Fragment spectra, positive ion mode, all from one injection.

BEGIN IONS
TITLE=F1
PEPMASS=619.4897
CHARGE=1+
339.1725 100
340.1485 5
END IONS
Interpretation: Tentative composition C36H68NaO6+. This scan alone may not settle the call. RT 528 s.

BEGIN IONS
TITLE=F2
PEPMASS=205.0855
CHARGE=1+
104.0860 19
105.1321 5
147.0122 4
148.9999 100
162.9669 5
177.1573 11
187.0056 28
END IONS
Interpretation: Tentative composition C12H13O3+. This scan alone may not settle the call. Much of the strong signal is not assigned to this ion. RT 543 s.

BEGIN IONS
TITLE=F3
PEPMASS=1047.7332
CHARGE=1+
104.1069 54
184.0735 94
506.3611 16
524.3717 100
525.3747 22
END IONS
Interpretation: The ion is C52H109N2O14P2+. Confidence 0.99. RT 543 s.
Peak assignments: 184.0735 C5H15NO4P+; 104.1069 C5H14NO+

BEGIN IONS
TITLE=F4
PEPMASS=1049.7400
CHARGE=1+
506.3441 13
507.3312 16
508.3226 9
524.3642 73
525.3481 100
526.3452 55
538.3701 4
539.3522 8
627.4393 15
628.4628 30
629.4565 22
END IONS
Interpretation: The ion is C52H109N2O14P2+. The selected precursor is its M+2 isotope peak. RT 547 s.

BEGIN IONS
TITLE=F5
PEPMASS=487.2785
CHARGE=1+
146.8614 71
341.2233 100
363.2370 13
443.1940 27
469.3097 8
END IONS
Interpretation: Tentative composition C23H45NaO7P+. This scan alone may not settle the call. RT 547 s.

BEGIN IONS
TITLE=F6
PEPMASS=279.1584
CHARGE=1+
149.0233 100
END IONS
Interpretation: Tentatively Dibutyl phthalate, CCCCOC(=O)c1ccccc1C(=O)OCCCC or a related isomer (C16H22O4, [M+H]+). Likely class: Benzene and substituted derivatives. Confidence 0.52. RT 547 s.
Candidates for C16H22O4 [M+H]+, with the chance of each: Dibutyl phthalate, CCCCOC(=O)c1ccccc1C(=O)OCCCC (52%); Diisobutyl phthalate, CC(C)COC(=O)c1ccccc1C(=O)OCC(C)C (7%); MEHP, CCCCC(CC)COC(=O)c1ccccc1C(=O)O (5%); something else (36%)
Peak assignments: 149.0233 C8H5O3+ (loss of C8H18O)

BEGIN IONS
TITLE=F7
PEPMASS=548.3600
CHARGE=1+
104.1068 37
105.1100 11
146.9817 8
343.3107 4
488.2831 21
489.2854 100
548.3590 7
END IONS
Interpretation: Tentative composition C26H54NNaO7P+. The selected precursor is its M+2 isotope peak. RT 550 s.

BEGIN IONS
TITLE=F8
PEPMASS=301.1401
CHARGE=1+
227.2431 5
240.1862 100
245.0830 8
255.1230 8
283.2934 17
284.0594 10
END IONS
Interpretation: The ion is C16H22NaO4+. Another ion of the same compound would help confirm this. RT 556 s.

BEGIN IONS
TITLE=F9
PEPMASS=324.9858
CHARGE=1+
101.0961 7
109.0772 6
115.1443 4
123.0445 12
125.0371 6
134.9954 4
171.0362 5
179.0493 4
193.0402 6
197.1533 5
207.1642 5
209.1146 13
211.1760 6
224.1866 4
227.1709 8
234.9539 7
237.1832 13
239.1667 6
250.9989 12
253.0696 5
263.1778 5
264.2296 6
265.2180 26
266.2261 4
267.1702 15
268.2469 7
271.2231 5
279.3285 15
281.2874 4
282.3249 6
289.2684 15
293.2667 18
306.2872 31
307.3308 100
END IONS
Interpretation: Fragments with one fitting formula: 123.0445 C7H7O2+, 101.0961 C6H13O+. No confident formula. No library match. RT 563 s.

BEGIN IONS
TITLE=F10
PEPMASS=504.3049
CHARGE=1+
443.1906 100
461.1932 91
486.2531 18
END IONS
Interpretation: The ion is C23H48NNaO7P+. This scan alone may not settle the call. Much of the strong signal is not assigned to this ion. RT 563 s.

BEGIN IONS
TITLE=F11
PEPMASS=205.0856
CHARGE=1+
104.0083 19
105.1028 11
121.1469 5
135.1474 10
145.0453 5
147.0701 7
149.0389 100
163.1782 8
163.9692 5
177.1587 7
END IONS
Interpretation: Tentative composition C12H13O3+. RT 566 s.

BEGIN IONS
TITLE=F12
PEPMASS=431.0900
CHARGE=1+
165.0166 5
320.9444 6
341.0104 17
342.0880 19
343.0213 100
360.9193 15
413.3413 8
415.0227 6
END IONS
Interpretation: Likely inorganic or metal-containing ion. This scan alone may not settle the call. Confidence 0.78. RT 567 s.

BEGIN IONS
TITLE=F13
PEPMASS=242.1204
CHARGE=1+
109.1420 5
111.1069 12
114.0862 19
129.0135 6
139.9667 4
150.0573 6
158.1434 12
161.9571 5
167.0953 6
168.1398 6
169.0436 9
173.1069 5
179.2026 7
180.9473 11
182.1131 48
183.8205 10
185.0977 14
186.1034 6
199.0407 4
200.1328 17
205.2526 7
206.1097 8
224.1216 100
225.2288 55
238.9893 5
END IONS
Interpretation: Tentative composition C12H20NO2S+. This scan alone may not settle the call. Much of the strong signal is not assigned to this ion. RT 568 s.

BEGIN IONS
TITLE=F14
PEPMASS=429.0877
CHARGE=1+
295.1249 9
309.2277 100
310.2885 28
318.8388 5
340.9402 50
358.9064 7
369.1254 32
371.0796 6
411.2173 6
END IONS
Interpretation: Likely siloxane background ion. This scan alone may not settle the call. Confidence 0.93. RT 572 s.

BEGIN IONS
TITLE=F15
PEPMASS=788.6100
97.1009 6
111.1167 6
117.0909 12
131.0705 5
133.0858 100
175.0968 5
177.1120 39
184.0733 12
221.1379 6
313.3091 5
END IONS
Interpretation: Tentatively CCCCCCCCCCCCCCCCOCCOCCOCCOCCOCCOCCOCCOCCOCCOCCOCCOCCO or a related isomer (C40H82O13, [M+NH4]+). Likely class: Organooxygen compounds. Confidence 0.58. RT 583 s.
Candidates for C40H82O13 [M+NH4]+, with the chance of each: CCCCCCCCCCCCCCCCOCCOCCOCCOCCOCCOCCOCCOCCOCCOCCOCCOCCO (58%); CCCCCCCCC(CCCCCC)COCCOCCOCCOCCOCCOCCOCCOCCOCCOCCOCCOCCO (4%); something else (38%)
Peak assignments: 313.3091 C20H41O2+; 221.1379 C10H21O5+; 184.0733 C9H12O4+•; 177.1120 C8H17O4+; 175.0968 C8H15O4+; 133.0858 C6H13O3+; 131.0705 C6H11O3+; 117.0909 C6H13O2+; 111.1167 C8H15+; 97.1009 C7H13+

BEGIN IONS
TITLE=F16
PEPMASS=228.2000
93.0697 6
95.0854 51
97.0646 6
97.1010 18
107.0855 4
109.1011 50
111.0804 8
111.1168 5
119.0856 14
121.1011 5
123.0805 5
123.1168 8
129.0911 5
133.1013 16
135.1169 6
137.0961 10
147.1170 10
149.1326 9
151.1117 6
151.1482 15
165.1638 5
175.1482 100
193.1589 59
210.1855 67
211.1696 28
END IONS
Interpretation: No confident formula. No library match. RT 585 s.

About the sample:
Acquired on: LTQ Velos ETD
Study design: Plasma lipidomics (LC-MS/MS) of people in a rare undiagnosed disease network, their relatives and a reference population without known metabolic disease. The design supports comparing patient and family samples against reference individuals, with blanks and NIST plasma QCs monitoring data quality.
Method: LC-MS/MS lipidomics positive mode
Run type: pooled QC
Study: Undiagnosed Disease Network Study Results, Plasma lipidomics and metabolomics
